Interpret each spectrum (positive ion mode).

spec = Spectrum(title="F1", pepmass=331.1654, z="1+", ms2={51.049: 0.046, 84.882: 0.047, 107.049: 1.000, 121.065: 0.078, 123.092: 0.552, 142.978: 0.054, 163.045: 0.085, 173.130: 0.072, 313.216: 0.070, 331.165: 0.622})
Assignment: Tentative formulas, best first: C18H23N2O4+ 0.55. The first would be C18H22N2O4 as [M+H]+. If C18H23N2O4+: main product ions: 123.092 C7H11N2+, 121.065 C8H9O+, 107.049 C7H7O+. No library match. RT 127 s.

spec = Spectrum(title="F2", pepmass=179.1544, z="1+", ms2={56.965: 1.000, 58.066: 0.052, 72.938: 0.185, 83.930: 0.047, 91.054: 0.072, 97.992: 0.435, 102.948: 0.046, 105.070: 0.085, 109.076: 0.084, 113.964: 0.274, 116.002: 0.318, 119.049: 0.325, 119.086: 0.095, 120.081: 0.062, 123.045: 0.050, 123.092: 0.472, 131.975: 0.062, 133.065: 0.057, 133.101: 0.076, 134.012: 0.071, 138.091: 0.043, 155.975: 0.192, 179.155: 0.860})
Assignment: Best ion formula, uncertain: C11H19N2+. This spectrum alone may not be enough to confirm it. Some main peaks are unassigned, so the spectrum may be mixed. RT 149 s.

spec = Spectrum(title="F3", pepmass=246.1158, z="1+", ms2={87.026: (0.087, "C4H7S+ loss of C7H13NO3"), 130.087: (0.059, "C6H12NO2+ loss of C5H8OS"), 138.092: (0.217, "C8H12NO+ loss of C3H8O2S"), 156.102: (1.000, "C8H14NO2+ loss of C3H6OS"), 165.185: 0.045, 165.204: 0.047, 246.116: (0.810, "precursor")})
Assignment: Best ion formula, uncertain: C11H20NO3S+. RT 150 s.
Candidates for C11H19NO3S [M+H]+, with the chance of each: CC(=O)CSCCCN1C(=O)C(C)CC1O: 10%; not listed: 90%

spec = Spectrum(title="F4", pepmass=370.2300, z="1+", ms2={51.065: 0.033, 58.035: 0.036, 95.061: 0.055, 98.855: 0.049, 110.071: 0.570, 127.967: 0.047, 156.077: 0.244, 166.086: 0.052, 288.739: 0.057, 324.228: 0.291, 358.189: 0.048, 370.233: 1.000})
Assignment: By mass alone: 156.077 C6H10N3O2+, 110.071 C5H8N3+, 95.061 C5H7N2+. Commonly read as 110.071 (histidine immonium), though other structures fit. Formula: undetermined. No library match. RT 154 s.

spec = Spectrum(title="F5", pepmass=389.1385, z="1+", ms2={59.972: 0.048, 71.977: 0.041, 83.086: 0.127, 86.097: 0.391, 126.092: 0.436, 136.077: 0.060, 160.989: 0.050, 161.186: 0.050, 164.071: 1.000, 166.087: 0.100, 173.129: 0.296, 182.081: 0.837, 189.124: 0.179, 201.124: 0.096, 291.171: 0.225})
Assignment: By mass alone: 173.129 C8H17N2O2+, 166.087 C9H12NO2+, 126.092 C7H12NO+, 86.097 C5H12N+, 83.086 C6H11+. Commonly read as 86.097 (leucine or isoleucine immonium), though other structures fit. Formula: undetermined. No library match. RT 155 s.

spec = Spectrum(title="F6", pepmass=367.2484, z="1+", ms2={81.070: (0.437, "C6H9+"), 93.070: (0.299, "C7H9+"), 95.086: (0.626, "C7H11+"), 105.070: (0.520, "C8H9+"), 107.086: (0.422, "C8H11+"), 109.101: (0.290, "C8H13+"), 119.086: (0.421, "C9H11+"), 121.101: (0.126, "C9H13+"), 131.086: (0.387, "C10H11+"), 133.101: (0.498, "C10H13+"), 135.117: (0.107, "C10H15+"), 145.102: (0.527, "C11H13+"), 147.117: (0.420, "C11H15+"), 149.096: (0.155, "C10H13O+"), 151.112: (0.147, "C10H15O+"), 157.101: (0.237, "C12H13+"), 159.117: (0.297, "C12H15+"), 163.112: (0.250, "C11H15O+"), 169.102: (0.122, "C13H13+ loss of C8H22O5"), 173.132: (0.230, "C13H17+ loss of C8H18O5"), 175.112: (0.250, "C12H15O+ loss of C9H20O4"), 187.112: (0.137, "C13H15O+ loss of C8H20O4"), 189.127: (0.112, "C13H17O+ loss of C8H18O4"), 193.121: 0.131, 197.133: (0.148, "C15H17+ loss of C6H18O5"), 201.127: (0.145, "C14H17O+ loss of C7H18O4"), 253.197: (0.144, "C19H25+ loss of C2H10O5"), 277.195: (0.305, "C21H25+ loss of H10O5"), 285.186: (0.121, "C19H25O2+ loss of C2H10O3"), 295.206: (0.547, "C21H27O+ loss of H8O4"), 313.216: (0.826, "C21H29O2+ loss of 3 H2O"), 331.190: 0.122, 331.226: 1.000, 349.202: 0.476, 349.239: (0.121, "C21H33O4+ loss of H2O"), 367.250: (0.301, "precursor")})
Assignment: C21H35O5+; most likely C21H34O5 as [M+H]+. No structure assigned. RT 168 s.
Candidates for C21H34O5 [M+H]+, with the chance of each: Cortolone, CC12CCC(O)CC1CCC1C2C(=O)CC2(C)C1CCC2(O)C(O)CO: 19%; CC12CC(=O)C3C(CCC4C(O)C(O)CCC43C)C1CCC2C(O)CO (in silico): 3%; not listed: 78%

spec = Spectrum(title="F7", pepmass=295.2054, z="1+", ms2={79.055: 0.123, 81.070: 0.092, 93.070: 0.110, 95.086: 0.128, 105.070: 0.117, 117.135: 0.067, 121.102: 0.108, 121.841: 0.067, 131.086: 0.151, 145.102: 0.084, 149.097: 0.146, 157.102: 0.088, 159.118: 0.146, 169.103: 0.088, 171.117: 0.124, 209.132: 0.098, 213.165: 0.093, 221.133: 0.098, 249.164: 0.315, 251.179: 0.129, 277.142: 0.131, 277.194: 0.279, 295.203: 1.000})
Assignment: Neutral losses: H2O to 277.194, C2H6O to 249.164. By mass alone: 171.117 C13H15+, 159.118 C12H15+, 157.102 C12H13+, 149.097 C10H13O+, 131.086 C10H11+, 121.102 C9H13+, 105.070 C8H9+, 95.086 C7H11+, 93.070 C7H9+, 81.070 C6H9+, 79.055 C6H7+. Formula: undetermined. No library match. RT 179 s.

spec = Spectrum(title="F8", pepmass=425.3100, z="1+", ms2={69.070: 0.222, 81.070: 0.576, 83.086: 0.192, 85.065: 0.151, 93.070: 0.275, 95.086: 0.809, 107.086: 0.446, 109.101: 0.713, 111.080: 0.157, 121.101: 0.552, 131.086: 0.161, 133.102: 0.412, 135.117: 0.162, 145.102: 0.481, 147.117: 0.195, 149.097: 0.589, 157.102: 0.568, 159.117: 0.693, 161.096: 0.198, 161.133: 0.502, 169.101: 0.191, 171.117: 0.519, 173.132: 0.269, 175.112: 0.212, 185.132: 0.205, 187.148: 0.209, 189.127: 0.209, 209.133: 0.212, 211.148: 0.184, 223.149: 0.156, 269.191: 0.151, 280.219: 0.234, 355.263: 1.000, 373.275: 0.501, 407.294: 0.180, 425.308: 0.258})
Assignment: By mass alone: 173.132 C13H17+, 171.117 C13H15+, 169.101 C13H13+, 161.133 C12H17+, 159.117 C12H15+, 157.102 C12H13+, 149.097 C10H13O+, 147.117 C11H15+, 145.102 C11H13+, 135.117 C10H15+, 133.102 C10H13+, 131.086 C10H11+, 121.101 C9H13+, 109.101 C8H13+, 107.086 C8H11+, 95.086 C7H11+, 93.070 C7H9+, 83.086 C6H11+, 81.070 C6H9+, 69.070 C5H9+. Formula: undetermined. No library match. RT 275 s.

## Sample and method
Organism or sample type: Rattus norvegicus
MS platform: Q Exactive
Preparation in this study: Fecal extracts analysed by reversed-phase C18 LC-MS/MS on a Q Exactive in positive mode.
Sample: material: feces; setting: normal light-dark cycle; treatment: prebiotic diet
Dataset: ONR Primary - Rat - fecal
Keywords: ONR, Stool, metabolomics, sleep, GNPS
